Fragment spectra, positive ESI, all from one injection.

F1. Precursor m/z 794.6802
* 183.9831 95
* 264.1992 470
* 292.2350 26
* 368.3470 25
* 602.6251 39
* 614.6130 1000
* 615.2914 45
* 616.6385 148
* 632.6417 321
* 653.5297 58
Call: Ion formula C48H92NO7+; adduct and structure open. A better scan would help confirm this. Observed at 3494 s.

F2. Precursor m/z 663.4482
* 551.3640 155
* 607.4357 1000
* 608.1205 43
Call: Ion formula C42H64O4P+; adduct and structure open. A better scan would help confirm this. Much of the strong signal is not assigned to this ion. Observed at 3495 s.

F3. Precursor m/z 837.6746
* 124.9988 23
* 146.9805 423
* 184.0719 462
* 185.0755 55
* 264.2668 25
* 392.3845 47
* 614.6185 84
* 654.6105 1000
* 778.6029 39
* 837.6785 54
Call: Assigned ions: 654.6105 C42H81NNaO2+, 614.6185 C42H80NO+, 146.9805 C2H5NaO4P+. Likely the lipid SM 42:1;O2 (C47H95N2O6P, [M+Na]+). Observed at 3496 s.

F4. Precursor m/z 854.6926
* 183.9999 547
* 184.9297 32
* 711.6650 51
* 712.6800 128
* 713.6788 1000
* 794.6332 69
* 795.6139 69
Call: Ion formula probably C50H97NO7P+. A better scan would help confirm this. Observed at 3510 s.

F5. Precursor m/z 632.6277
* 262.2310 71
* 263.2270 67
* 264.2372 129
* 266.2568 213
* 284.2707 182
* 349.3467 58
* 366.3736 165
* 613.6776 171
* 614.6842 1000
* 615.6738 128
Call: Ion formula C42H82NO2+; adduct and structure open. A better scan would help confirm this. Observed at 3511 s.

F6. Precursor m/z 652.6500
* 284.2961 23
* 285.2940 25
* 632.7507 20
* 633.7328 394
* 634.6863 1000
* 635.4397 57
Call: Likely inorganic or metal-containing ion. A better scan would help confirm this. Observed at 3514 s.

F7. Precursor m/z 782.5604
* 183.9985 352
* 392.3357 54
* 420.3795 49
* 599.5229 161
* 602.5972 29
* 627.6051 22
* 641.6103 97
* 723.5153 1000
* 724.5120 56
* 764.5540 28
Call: Ion formula C42H82NNaO8P+; adduct and structure open. A better scan would help confirm this. Observed at 3516 s.

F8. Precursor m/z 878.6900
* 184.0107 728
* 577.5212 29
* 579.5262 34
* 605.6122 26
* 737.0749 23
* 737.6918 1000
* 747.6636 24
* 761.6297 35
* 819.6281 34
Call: Ion formula probably C52H97NO7P+. A better scan would help confirm this. Observed at 3527 s.

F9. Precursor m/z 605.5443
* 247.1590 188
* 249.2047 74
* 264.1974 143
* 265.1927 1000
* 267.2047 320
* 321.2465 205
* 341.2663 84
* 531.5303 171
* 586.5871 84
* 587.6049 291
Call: Ion formula C39H73O4+; adduct and structure open. A better scan would help confirm this. Observed at 3532 s.

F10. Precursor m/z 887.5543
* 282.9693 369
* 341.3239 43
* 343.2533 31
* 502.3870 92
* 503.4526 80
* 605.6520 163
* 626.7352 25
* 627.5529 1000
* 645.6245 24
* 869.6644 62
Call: Likely formula C45H85O13P ([M+Na]+, ion C45H85NaO13P+). A better scan would help confirm this. Observed at 3539 s.

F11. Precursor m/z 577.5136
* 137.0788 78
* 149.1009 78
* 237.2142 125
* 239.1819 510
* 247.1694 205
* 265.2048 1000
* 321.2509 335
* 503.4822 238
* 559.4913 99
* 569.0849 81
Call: Ion formula probably C37H69O4+. A better scan would help confirm this. Observed at 3579 s.

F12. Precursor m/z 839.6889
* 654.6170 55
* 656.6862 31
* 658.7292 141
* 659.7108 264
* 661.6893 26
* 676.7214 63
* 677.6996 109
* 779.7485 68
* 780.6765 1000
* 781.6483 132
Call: Likely formula C47H97N2O6P ([M+Na]+, ion C47H97N2NaO6P+). Likely class: Sphingolipids. A better scan would help confirm this. Observed at 3584 s.

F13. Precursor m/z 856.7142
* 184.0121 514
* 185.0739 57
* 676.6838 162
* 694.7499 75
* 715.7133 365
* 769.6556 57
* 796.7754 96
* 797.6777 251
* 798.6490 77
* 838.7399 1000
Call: Ion formula probably C50H98NO9+. A better scan would help confirm this. Much of the strong signal is not assigned to this ion. Observed at 3594 s.

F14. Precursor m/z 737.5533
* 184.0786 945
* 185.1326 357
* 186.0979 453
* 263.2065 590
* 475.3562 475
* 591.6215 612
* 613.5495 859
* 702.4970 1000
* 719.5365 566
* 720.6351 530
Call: Ion formula probably C42H78N2O6P+. A better scan would help confirm this. Observed at 3599 s.

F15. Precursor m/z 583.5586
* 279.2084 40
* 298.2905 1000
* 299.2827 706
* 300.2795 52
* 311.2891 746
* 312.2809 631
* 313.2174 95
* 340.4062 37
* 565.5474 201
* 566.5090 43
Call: Ion formula probably C37H75O4+. A better scan would help confirm this. Observed at 3606 s.

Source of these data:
Species: Homo sapiens
Acquired on: LTQ Orbitrap Velos
Preparation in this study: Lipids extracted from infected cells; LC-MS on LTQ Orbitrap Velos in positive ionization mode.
Strain: 2B4
Time: 48 h post-infection
Dose: MOI 5
Method: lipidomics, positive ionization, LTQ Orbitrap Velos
Material: cells
Treatment: icSARS-CoV delta ORF6 mutant infection
Data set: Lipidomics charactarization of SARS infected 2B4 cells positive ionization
